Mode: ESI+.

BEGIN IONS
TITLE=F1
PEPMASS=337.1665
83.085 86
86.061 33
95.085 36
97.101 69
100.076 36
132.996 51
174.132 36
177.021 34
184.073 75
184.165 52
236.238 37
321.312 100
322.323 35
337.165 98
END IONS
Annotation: Small ions: 100.076 C5H10NO+, 97.101 C7H13+, 83.085 C6H11+. Eluted at 11.8 min.

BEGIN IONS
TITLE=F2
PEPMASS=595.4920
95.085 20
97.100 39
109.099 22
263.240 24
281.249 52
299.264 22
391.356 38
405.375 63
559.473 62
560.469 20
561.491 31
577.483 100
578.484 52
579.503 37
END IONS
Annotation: Composition C36H67O6+; not identified further. A better scan would help confirm this. Eluted at 11.8 min.

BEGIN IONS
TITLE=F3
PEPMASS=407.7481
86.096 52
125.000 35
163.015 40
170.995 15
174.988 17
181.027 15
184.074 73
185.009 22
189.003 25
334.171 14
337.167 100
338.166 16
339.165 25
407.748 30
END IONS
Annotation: Unknown. Eluted at 11.8 min.

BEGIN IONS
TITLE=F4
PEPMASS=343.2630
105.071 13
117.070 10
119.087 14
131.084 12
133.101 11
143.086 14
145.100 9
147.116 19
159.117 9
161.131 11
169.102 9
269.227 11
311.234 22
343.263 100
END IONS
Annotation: Composition C23H35O2+; not identified further. (p = 0.98). Eluted at 11.2 min.
Fragment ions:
105.071 = C8H9+
117.070 = C9H9+
131.084 = C10H11+
133.101 = C10H13+
143.086 = C11H11+
145.100 = C11H13+ (C12H22O2 lost)
147.116 = C11H15+ (C12H20O2 lost)
159.117 = C12H15+ (C11H20O2 lost)
161.131 = C12H17+ (C11H18O2 lost)
269.227 = C20H29+ (C3H6O2 lost)
343.263 = C23H35O2+ precursor

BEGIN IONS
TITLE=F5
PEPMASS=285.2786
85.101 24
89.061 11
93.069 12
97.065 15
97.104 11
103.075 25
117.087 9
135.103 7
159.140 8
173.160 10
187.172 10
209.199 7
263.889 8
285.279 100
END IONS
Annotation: Composition C18H37O2+; not identified further. Eluted at 11.4 min.

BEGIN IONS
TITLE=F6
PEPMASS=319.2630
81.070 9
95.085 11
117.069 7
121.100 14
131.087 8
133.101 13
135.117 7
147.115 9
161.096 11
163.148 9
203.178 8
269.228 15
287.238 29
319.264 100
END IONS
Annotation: A weak lead: FA 20:4 methyl ester, C21H34O2, [M+H]+. (p = 0.54). Eluted at 11.3 min.
Fragment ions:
81.070 = C6H9+
95.085 = C7H11+
117.069 = C9H9+
121.100 = C9H13+ (C12H22O2 lost)
133.101 = C10H13+ (C11H22O2 lost)
135.117 = C10H15+ (C11H20O2 lost)
161.096 = C11H13O+ (C10H22O lost)
163.148 = C12H19+ (C9H16O2 lost)
319.264 = C21H35O2+ precursor

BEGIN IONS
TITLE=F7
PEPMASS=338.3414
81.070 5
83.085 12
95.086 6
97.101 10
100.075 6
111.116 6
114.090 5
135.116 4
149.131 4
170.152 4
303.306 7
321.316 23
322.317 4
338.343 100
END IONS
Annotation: Composition C22H44NO+; not identified further. Class: Fatty Acyls. (p = 1.00). Eluted at 11.7 min.
Fragment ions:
81.070 = C6H9+
83.085 = C6H11+
95.086 = C7H11+
97.101 = C7H13+
100.075 = C5H10NO+
111.116 = C8H15+
114.090 = C6H12NO+
135.116 = C10H15+
149.131 = C11H17+ (C11H27NO lost)
338.343 = C22H44NO+ precursor

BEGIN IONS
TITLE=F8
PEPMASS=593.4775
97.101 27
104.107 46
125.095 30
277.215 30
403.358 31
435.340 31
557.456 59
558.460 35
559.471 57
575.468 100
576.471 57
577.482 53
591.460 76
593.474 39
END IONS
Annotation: Likely formula C36H64O6 ([M+H]+, ion C36H65O6+). Eluted at 11.2 min.

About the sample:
Organism: Homo sapiens
Mass spectrometer: maXis 4G
Preparation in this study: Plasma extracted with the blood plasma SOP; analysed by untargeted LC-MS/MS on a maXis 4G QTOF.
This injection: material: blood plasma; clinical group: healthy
Dataset: Nobel twin study blood plasma
